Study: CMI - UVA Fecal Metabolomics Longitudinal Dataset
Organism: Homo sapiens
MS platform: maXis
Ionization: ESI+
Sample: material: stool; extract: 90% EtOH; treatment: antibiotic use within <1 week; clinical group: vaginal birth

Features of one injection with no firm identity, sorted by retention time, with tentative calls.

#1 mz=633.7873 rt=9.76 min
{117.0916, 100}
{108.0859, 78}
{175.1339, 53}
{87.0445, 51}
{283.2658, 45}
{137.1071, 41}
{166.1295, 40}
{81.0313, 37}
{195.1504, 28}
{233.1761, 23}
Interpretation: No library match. No confident formula. Fragments with one fitting formula: 137.1071 C8H13N2+, 87.0445 C4H7O2+.

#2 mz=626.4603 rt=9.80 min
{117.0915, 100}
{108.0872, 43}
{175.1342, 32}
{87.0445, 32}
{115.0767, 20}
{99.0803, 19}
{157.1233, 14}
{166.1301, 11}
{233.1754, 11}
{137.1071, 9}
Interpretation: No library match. No confident formula. Fragments with one fitting formula: 157.1233 C9H17O2+, 137.1071 C8H13N2+, 115.0767 C6H11O2+, 87.0445 C4H7O2+.

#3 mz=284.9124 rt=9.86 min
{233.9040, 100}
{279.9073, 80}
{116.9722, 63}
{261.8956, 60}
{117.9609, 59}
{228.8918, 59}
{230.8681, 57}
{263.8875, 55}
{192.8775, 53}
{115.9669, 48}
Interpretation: Likely inorganic or metal-containing ion. Confidence 0.65.

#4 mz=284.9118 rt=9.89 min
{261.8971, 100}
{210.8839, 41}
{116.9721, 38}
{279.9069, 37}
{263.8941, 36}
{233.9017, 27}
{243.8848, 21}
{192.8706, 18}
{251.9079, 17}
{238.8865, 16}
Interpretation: Likely inorganic or metal-containing ion. Confidence 0.65.

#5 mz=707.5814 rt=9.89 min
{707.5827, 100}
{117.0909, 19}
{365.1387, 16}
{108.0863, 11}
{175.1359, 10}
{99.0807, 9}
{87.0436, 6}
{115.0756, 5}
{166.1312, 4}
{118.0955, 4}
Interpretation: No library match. No confident formula. Fragments with one fitting formula: 87.0436 C4H7O2+.

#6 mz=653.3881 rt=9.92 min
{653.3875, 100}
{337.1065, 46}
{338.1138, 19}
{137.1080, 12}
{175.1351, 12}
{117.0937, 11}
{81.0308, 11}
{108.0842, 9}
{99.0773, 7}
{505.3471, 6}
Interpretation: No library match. No confident formula. Fragments with one fitting formula: 137.1080 C8H13N2+.

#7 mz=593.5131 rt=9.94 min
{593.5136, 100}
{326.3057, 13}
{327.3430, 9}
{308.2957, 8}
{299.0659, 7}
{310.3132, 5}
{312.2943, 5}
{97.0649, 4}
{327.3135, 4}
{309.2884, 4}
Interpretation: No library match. No confident formula.

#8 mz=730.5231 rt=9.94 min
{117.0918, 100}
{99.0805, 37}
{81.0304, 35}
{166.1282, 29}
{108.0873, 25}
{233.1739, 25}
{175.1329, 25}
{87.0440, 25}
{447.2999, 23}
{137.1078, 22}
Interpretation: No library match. No confident formula. Fragments with one fitting formula: 137.1078 C8H13N2+, 117.0918 C6H13O2+, 87.0440 C4H7O2+.

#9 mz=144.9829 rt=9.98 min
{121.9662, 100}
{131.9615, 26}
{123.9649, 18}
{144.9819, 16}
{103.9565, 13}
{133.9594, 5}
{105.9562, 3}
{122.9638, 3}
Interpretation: Ion formula probably C5H2N2NaS+. The call may need more than this one scan. Some main peaks are unassigned, so the spectrum may be mixed.
